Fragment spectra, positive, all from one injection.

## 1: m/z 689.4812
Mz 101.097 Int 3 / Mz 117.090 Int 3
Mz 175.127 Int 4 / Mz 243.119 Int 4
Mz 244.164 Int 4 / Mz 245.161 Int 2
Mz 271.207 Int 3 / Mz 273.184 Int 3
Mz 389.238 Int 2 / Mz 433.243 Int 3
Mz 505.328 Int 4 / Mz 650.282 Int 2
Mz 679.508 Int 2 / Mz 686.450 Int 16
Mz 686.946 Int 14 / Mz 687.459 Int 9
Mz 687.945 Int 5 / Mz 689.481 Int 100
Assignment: Low-mass fragments fit 117.090 C6H13O2+. RT = 658 s

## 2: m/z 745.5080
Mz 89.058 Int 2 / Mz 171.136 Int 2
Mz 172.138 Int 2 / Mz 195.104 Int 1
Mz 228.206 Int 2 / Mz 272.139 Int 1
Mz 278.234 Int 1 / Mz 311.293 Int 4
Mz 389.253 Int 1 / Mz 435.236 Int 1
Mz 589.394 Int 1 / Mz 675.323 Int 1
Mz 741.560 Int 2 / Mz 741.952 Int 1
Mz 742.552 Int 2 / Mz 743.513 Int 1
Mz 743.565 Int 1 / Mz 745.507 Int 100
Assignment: Unknown. RT = 669 s

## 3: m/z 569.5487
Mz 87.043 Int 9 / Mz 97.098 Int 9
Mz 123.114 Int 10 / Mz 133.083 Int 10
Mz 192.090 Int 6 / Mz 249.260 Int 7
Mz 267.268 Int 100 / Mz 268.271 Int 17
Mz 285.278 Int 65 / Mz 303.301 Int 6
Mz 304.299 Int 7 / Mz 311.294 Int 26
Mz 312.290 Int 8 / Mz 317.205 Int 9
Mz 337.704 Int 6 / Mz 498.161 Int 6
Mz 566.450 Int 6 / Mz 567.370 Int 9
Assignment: Ion formula probably C36H73O4+. RT = 675 s

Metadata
Mass spectrometer: maXis
This injection: method: maXis; run type: blank
Study: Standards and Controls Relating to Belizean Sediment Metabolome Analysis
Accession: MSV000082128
